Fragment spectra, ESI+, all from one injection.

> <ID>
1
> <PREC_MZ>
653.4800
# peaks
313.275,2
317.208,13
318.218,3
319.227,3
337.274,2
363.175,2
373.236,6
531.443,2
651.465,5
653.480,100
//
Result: Ion formula probably C39H66NaO6+. RT = 10.5 min.
Peaks:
- m/z 653.480 C39H66NaO6+ (precursor)
- m/z 317.208 C18H30NaO3+
- m/z 313.275 C19H37O3+

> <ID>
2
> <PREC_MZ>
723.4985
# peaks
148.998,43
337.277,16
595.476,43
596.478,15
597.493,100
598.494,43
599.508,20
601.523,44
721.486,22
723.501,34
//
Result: Ion formula C39H73NaO8P+; adduct and structure open. This ion alone may not settle the call. RT = 10.5 min

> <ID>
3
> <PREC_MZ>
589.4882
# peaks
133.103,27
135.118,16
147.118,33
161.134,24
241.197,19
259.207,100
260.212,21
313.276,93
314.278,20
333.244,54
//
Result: Ion C37H65O5+, likely [M+H]+ of C37H64O5; structure open. RT = 10.5 min.
Peaks:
- m/z 333.244 C21H33O3+
- m/z 313.276 C19H37O3+
- m/z 259.207 C18H27O+
- m/z 241.197 C18H25+
- m/z 161.134 C12H17+
- m/z 147.118 C11H15+
- m/z 135.118 C10H15+

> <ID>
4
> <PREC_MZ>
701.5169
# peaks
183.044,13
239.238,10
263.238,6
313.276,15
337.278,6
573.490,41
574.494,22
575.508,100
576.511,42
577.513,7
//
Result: Ion C39H74O8P+, likely [M+H]+ of C39H73O8P; structure open. RT = 10.5 min.
Ranked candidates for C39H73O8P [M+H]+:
- 1-palmitoyl-2-linoleoyl-glycero-3-phosphoethanol, CCCCCC=CCC=CCCCCCCCC(=O)OC(COC(=O)CCCCCCCCCCCCCCC)COP(=O)(O)OCC, p=30%
- CCCCCC=CCC=CCCCCCCCC(=O)OCC(COP(=O)(O)OCC)OC(=O)CCCCCCCCCCCCCCC, p=13%
- CCCCCC=CCC=CCCCCCCCC(=O)OC(COC(=O)C(C)CCCCCCCCCCCCC)COP(=O)(O)OCC, p=3%
- not listed, p=54%
Peaks:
- m/z 575.508 C37H67O4+
- m/z 573.490 C37H65O4+
- m/z 313.276 C19H37O3+
- m/z 263.238 C18H31O+
- m/z 239.238 C16H31O+
- m/z 183.044 C12H7O2+

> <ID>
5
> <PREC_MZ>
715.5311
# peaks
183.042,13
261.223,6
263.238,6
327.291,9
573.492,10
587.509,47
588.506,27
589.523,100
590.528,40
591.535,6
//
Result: Ion C40H76O8P+, likely [M+H]+ of C40H75O8P; structure open. Likely class: Glycerophospholipids. RT = 10.6 min.
Ranked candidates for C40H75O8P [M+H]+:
- CCCCCC=CCC=CCCCCCCCC(=O)OC(COC(=O)CCCCCCCCCCCCCCCC)COP(=O)(O)OCC, p=30%
- CCCCCCC=CCC=CCCCCCCCC(=O)OC(COC(=O)CCCCCCCCCCCCCCC)COP(=O)(O)OCC, p=6%
- not listed, p=64%
Peaks:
- m/z 591.535 C38H71O4+
- m/z 589.523 C38H69O4+
- m/z 587.509 C38H67O4+
- m/z 573.492 C37H65O4+
- m/z 327.291 C20H39O3+
- m/z 263.238 C18H31O+
- m/z 261.223 C18H29O+
- m/z 183.042 C5H12O5P+

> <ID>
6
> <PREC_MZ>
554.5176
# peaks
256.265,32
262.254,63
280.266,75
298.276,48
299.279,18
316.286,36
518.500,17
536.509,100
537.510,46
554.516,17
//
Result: Ion formula C34H68NO4+; adduct and structure open. RT = 10.6 min.
Peaks:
- m/z 554.516 C34H68NO4+ (precursor)
- m/z 316.286 C18H38NO3+
- m/z 298.276 C18H36NO2+
- m/z 280.266 C18H34NO+
- m/z 262.254 C18H32N+
- m/z 256.265 C16H34NO+

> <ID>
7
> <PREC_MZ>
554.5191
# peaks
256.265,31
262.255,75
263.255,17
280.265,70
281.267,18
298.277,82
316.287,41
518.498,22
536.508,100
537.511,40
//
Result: A weak lead: Cer 34:1;O3, C34H67NO4, [M+H]+. RT = 10.6 min.
Peaks:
- m/z 536.508 C34H66NO3+ (H2O lost)
- m/z 518.498 C34H64NO2+ (2 H2O lost)
- m/z 316.287 C18H38NO3+
- m/z 298.277 C18H36NO2+
- m/z 280.265 C18H34NO+
- m/z 262.255 C18H32N+
- m/z 256.265 C16H34NO+

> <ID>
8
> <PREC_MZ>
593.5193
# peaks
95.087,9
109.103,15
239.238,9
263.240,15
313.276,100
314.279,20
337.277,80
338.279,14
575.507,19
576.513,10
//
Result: Ion formula probably C37H69O5+. RT = 10.6 min.
Peaks:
- m/z 575.507 C37H67O4+ (H2O lost)
- m/z 337.277 C21H37O3+
- m/z 313.276 C19H37O3+
- m/z 239.238 C16H31O+

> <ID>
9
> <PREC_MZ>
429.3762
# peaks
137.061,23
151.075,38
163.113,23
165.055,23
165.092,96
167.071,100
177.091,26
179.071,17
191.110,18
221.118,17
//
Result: Ion formula probably C29H49O2+. RT = 10.7 min.
Ranked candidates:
- Cc1c(C)c2c(c(C)c1O)C=CC(C)(CCCC(C)CCCC(C)CCCC(C)C)O2 as [M+H]+, p=30%
- Tocopherylquinone, CC1=C(C)C(=O)C(CCC(C)(O)CCCC(C)CCCC(C)CCCC(C)C)=C(C)C1=O as [M+H-H2O]+, p=7%
- not listed, p=63%
Peaks:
- m/z 177.091 C11H13O2+
- m/z 165.092 C10H13O2+
- m/z 163.113 C11H15O+
- m/z 151.075 C9H11O2+
- m/z 137.061 C8H9O2+

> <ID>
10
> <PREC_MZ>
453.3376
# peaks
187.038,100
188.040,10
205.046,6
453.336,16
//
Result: Ion formula probably C28H46NaO3+. RT = 10.7 min.
Ranked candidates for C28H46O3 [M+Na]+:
- Cc1c(O)cc2c(c1C=O)OC(C)(CCCC(C)CCCC(C)CCCC(C)C)CC2, p=11%
- Cc1cc(O)c(C=O)c2c1OC(C)(CCCC(C)CCCC(C)CCCC(C)C)CC2, p=10%
- CC(=O)c1c(O)ccc2c1OC(C)(CCCC(C)CCCC(C)CCCC(C)C)CC2, p=6%
- CC(=O)c1cc2c(cc1O)OC(C)(CCCC(C)CCCC(C)CCCC(C)C)CC2, p=4%
- not listed, p=69%
Peaks:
- m/z 453.336 C28H46NaO3+ (precursor)
- m/z 187.038 C9H8NaO3+

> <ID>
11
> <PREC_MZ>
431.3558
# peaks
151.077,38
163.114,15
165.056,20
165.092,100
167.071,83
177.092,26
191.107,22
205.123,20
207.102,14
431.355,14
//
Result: Ion formula probably C28H47O3+. This scan alone may not settle the call. RT = 10.7 min.
Ranked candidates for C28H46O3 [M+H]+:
- CC1=C(C)C2=C(CCC(C)(CCCC(C)CCCC(C)CCCC(C)C)O2)C(=O)C1=O, p=6%
- CC(=CCC1=C(O)C(C)=C(C)C(=O)C1=O)CCCC(C)CCCC(C)CCCC(C)C, p=3%
- Cc1c(O)cc2c(c1C)OC(C)(CCCC(C)CCCC(C)CCCC(C)C)CC2=O, p=3%
- not listed, p=88%
Peaks:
- m/z 431.355 C28H47O3+ (precursor)
- m/z 207.102 C12H15O3+
- m/z 205.123 C13H17O2+
- m/z 191.107 C12H15O2+
- m/z 177.092 C11H13O2+
- m/z 167.071 C9H11O3+
- m/z 165.092 C10H13O2+
- m/z 165.056 C9H9O3+
- m/z 151.077 C9H11O2+

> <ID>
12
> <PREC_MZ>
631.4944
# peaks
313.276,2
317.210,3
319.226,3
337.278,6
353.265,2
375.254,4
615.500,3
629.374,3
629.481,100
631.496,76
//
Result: Ion formula C37H68NaO6+; adduct and structure open. RT = 10.7 min

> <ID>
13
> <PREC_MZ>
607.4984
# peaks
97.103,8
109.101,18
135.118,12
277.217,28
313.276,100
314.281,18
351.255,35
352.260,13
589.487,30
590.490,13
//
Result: Ion formula probably C37H67O6+. RT = 10.8 min.
Peaks:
- m/z 589.487 C37H65O5+ (H2O lost)
- m/z 351.255 C21H35O4+
- m/z 313.276 C19H37O3+
- m/z 277.217 C18H29O2+
- m/z 135.118 C10H15+
- m/z 109.101 C8H13+

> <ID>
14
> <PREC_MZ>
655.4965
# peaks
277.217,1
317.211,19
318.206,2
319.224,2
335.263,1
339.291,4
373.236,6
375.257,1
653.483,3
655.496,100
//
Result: Ion formula probably C39H68NaO6+. RT = 10.8 min.
Peaks:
- m/z 655.496 C39H68NaO6+ (precursor)
- m/z 375.257 C23H35O4+
- m/z 339.291 C21H39O3+
- m/z 319.224 C18H32NaO3+
- m/z 277.217 C18H29O2+

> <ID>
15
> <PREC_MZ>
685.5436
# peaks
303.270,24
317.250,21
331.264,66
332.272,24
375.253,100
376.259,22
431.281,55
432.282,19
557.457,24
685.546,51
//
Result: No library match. Ranked ion formulas (unconfirmed): C43H73O6+ (score 0.21, explains 80%). RT = 10.9 min

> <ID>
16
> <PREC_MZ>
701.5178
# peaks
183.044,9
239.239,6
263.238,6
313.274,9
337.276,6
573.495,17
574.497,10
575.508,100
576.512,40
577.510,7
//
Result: Ion C39H74O8P+, likely [M+H]+ of C39H73O8P; structure open. Likely class: Glycerophospholipids. RT = 10.9 min.
Ranked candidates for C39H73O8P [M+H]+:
- 1-palmitoyl-2-linoleoyl-glycero-3-phosphoethanol, CCCCCC=CCC=CCCCCCCCC(=O)OC(COC(=O)CCCCCCCCCCCCCCC)COP(=O)(O)OCC, p=30%
- CCCCCC=CCC=CCCCCCCCC(=O)OCC(COP(=O)(O)OCC)OC(=O)CCCCCCCCCCCCCCC, p=13%
- CCCCCC=CCC=CCCCCCCCC(=O)OC(COC(=O)C(C)CCCCCCCCCCCCC)COP(=O)(O)OCC, p=3%
- not listed, p=54%
Peaks:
- m/z 575.508 C37H67O4+
- m/z 337.276 C21H37O3+
- m/z 313.274 C19H37O3+
- m/z 263.238 C18H31O+
- m/z 239.239 C16H31O+
- m/z 183.044 C12H7O2+

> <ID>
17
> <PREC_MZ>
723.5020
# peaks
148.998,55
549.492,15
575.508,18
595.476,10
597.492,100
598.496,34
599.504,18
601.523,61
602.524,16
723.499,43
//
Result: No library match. No formula scored well. RT = 10.9 min

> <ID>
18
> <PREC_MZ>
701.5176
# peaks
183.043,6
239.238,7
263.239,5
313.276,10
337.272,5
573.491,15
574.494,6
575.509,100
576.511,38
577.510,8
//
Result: Ion C39H74O8P+, likely [M+H]+ of C39H73O8P; structure open. RT = 11.0 min.
Ranked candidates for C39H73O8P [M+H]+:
- 1-palmitoyl-2-linoleoyl-glycero-3-phosphoethanol, CCCCCC=CCC=CCCCCCCCC(=O)OC(COC(=O)CCCCCCCCCCCCCCC)COP(=O)(O)OCC, p=30%
- CCCCCC=CCC=CCCCCCCCC(=O)OCC(COP(=O)(O)OCC)OC(=O)CCCCCCCCCCCCCCC, p=13%
- CCCCCC=CCC=CCCCCCCCC(=O)OC(COC(=O)C(C)CCCCCCCCCCCCC)COP(=O)(O)OCC, p=3%
- not listed, p=54%
Peaks:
- m/z 575.509 C37H67O4+
- m/z 573.491 C37H65O4+
- m/z 337.272 C21H37O3+
- m/z 313.276 C19H37O3+
- m/z 263.239 C18H31O+
- m/z 239.238 C16H31O+
- m/z 183.043 C5H12O5P+

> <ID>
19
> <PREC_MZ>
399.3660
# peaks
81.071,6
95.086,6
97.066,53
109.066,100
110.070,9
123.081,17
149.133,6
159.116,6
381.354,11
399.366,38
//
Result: Ion formula C28H47O+; adduct and structure open. RT = 11.1 min

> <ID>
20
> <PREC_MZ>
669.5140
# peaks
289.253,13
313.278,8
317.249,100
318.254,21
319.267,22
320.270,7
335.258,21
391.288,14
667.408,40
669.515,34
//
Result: Ion formula probably C42H69O6+. RT = 11.1 min.
Peaks:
- m/z 669.515 C42H69O6+ (precursor)
- m/z 391.288 C24H39O4+
- m/z 335.258 C21H35O3+
- m/z 317.249 C21H33O2+
- m/z 289.253 C20H33O+

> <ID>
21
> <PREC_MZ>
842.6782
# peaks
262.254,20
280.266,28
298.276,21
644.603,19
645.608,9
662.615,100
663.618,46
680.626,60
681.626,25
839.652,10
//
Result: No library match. No formula scored well. Mass differences fit C6H10O5 to 680.626, C6H12O6 to 662.615. RT = 11.4 min

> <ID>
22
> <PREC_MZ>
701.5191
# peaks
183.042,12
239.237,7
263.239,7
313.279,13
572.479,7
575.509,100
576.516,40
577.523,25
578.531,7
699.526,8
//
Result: Ion C39H74O8P+, likely [M+H]+ of C39H73O8P; structure open. Likely class: Glycerophospholipids. RT = 11.5 min.
Ranked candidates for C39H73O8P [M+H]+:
- 1-palmitoyl-2-linoleoyl-glycero-3-phosphoethanol, CCCCCC=CCC=CCCCCCCCC(=O)OC(COC(=O)CCCCCCCCCCCCCCC)COP(=O)(O)OCC, p=30%
- CCCCCC=CCC=CCCCCCCCC(=O)OCC(COP(=O)(O)OCC)OC(=O)CCCCCCCCCCCCCCC, p=13%
- CCCCCC=CCC=CCCCCCCCC(=O)OC(COC(=O)C(C)CCCCCCCCCCCCC)COP(=O)(O)OCC, p=3%
- not listed, p=54%
Peaks:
- m/z 577.523 C37H69O4+
- m/z 575.509 C37H67O4+
- m/z 263.239 C18H31O+
- m/z 239.237 C16H31O+
- m/z 183.042 C5H12O5P+

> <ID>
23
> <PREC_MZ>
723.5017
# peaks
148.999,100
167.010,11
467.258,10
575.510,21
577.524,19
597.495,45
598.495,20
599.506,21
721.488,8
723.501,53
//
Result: Ion formula probably C41H72O8P+. This spectrum alone may not be enough to confirm it. RT = 11.6 min.
Ranked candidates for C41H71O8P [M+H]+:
- CCC=CCC=CCC=CCCCCCCCC(=O)OC(COC(=O)CCCCCCCC=CCC=CCCCCC)COP(=O)(O)OCC, p=15%
- not listed, p=85%
Peaks:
- m/z 723.501 C41H72O8P+ (precursor)
- m/z 599.506 C39H67O4+
- m/z 577.524 C37H69O4+
- m/z 467.258 C25H40O6P+
- m/z 167.010 C4H8O5P+
- m/z 148.999 C4H6O4P+

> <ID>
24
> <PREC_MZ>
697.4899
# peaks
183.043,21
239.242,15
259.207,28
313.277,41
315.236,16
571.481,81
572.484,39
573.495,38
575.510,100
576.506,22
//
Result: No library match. No formula scored well. RT = 11.6 min

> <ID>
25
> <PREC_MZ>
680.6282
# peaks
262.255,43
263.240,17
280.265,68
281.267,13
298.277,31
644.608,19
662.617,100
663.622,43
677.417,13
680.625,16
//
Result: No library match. No formula scored well. Mass differences fit H2O to 662.617, 2 H2O to 644.608. RT = 12.2 min

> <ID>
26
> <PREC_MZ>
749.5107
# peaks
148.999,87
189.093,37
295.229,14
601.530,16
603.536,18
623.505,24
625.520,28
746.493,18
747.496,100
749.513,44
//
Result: Ion formula probably C41H75NaO8P+. This scan alone may not settle the call. RT = 12.4 min.
Peaks:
- m/z 749.513 C41H75NaO8P+ (precursor)
- m/z 625.520 C39H70NaO4+
- m/z 295.229 C18H31O3+

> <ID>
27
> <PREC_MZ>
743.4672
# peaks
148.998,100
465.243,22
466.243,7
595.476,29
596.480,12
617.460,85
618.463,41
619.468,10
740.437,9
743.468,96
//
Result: Ion C41H69NaO8P+, likely [M+Na]+ of C41H69O8P; structure open. This scan alone may not settle the call. RT = 12.4 min.
Ranked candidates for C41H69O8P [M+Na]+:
- CCC=CCC=CCC=CCCCCCCCC(=O)OCC(COP(=O)(O)OCC)OC(=O)CCCCCCCC=CCC=CCC=CCC, p=37%
- CCC=CCC=CCC=CCCCCCCCCCC(=O)OC(COC(=O)CCCCCC=CCC=CCC=CCC)COP(=O)(O)OCC, p=8%
- not listed, p=55%
Peaks:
- m/z 743.468 C41H69NaO8P+ (precursor)
- m/z 595.476 C39H63O4+
- m/z 148.998 C2H7NaO4P+

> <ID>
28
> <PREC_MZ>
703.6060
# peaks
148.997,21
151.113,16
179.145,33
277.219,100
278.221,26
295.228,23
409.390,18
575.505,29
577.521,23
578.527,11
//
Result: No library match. No formula scored well. Fragments with one fitting formula: 151.113 C10H15O+. RT = 12.4 min

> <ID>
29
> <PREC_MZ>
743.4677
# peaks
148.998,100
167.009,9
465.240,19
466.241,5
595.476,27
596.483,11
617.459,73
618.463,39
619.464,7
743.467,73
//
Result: Ion C41H69NaO8P+, likely [M+Na]+ of C41H69O8P; structure open. This scan alone may not settle the call. RT = 12.4 min.
Ranked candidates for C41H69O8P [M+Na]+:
- CCC=CCC=CCC=CCCCCCCCC(=O)OCC(COP(=O)(O)OCC)OC(=O)CCCCCCCC=CCC=CCC=CCC, p=42%
- CCC=CCC=CCC=CCCCCCCCCCC(=O)OC(COC(=O)CCCCCC=CCC=CCC=CCC)COP(=O)(O)OCC, p=9%
- not listed, p=49%
Peaks:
- m/z 743.467 C41H69NaO8P+ (precursor)
- m/z 595.476 C39H63O4+
- m/z 167.009 C2H9NaO5P+
- m/z 148.998 C2H7NaO4P+

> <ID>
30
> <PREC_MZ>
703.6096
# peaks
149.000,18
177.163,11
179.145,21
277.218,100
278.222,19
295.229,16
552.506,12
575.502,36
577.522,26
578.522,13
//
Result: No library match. No formula scored well. RT = 12.5 min

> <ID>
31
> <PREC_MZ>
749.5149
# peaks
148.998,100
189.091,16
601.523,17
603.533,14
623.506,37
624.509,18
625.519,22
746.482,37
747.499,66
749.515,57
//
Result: Ion C41H75NaO8P+, likely [M+Na]+ of C41H75O8P; structure open. RT = 12.5 min.
Ranked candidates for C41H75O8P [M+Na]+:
- CCCCCC=CCC=CCCCCCCCC(=O)OC(COC(=O)CCCCCCCC=CCCCCCCCC)COP(=O)(O)OCC, p=30%
- CCC=CCC=CCC=CCCCCCCCCCC(=O)OC(COC(=O)CCCCCCCCCCCCCCC)COP(=O)(O)OCC, p=8%
- CCCC=CCC=CCCCCCCCC(=O)OC(COC(=O)CCCCCCCCCC=CCCCCCCCC)COP(=O)(O)OCC, p=4%
- not listed, p=58%
Peaks:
- m/z 749.515 C41H75NaO8P+ (precursor)
- m/z 625.519 C39H70NaO4+
- m/z 601.523 C39H69O4+
- m/z 189.091 C12H13O2+
- m/z 148.998 C2H7NaO4P+

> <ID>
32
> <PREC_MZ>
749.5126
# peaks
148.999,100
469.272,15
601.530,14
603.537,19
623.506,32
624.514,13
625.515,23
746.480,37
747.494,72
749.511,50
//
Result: Ion C41H75NaO8P+, likely [M+Na]+ of C41H75O8P; structure open. RT = 12.5 min.
Ranked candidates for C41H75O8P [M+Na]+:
- CCCCCC=CCC=CCCCCCCCC(=O)OC(COC(=O)CCCCCCCC=CCCCCCCCC)COP(=O)(O)OCC, p=30%
- CCC=CCC=CCC=CCCCCCCCCCC(=O)OC(COC(=O)CCCCCCCCCCCCCCC)COP(=O)(O)OCC, p=8%
- CCCC=CCC=CCCCCCCCC(=O)OC(COC(=O)CCCCCCCCCC=CCCCCCCCC)COP(=O)(O)OCC, p=4%
- not listed, p=58%
Peaks:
- m/z 749.511 C41H75NaO8P+ (precursor)
- m/z 625.515 C39H70NaO4+

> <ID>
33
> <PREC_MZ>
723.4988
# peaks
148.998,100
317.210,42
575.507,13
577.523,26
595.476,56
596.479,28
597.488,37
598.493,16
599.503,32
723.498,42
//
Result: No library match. No formula scored well. RT = 12.5 min

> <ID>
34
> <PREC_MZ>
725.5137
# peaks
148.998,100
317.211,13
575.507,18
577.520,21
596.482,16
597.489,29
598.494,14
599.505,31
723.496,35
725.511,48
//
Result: Ion C39H75NaO8P+, likely [M+Na]+ of C39H75O8P; structure open. This scan alone may not settle the call. RT = 12.6 min.
Ranked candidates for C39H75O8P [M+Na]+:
- 1-palmitoyl-2-oleoyl-glycero-3-phosphoethanol, CCCCCCCCC=CCCCCCCCC(=O)OC(COC(=O)CCCCCCCCCCCCCCC)COP(=O)(O)OCC, p=30%
- CCCCCCCCC=CCCCCCCCC(=O)OCC(COP(=O)(O)OCC)OC(=O)CCCCCCCCCCCCCCC, p=8%
- not listed, p=62%
Peaks:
- m/z 725.511 C39H75NaO8P+ (precursor)
- m/z 599.505 C37H68NaO4+
- m/z 148.998 C2H7NaO4P+

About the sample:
Source given for the study: food metagenome
MS platform: maXis
Study design: Global FoodOmics survey of metabolites in many fruits and vegetables, extracted with ethanol. Each run is a different food item, with no experimental treatment groups, plus blanks and a standard mix.
Preparation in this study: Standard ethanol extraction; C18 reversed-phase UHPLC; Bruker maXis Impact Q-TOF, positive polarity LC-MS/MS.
Material: cauliflower
Extract: ethanol
Treatment: raw
Method: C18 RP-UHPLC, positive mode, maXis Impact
Study: GFOP - Food - Plate12 fruit vegetable
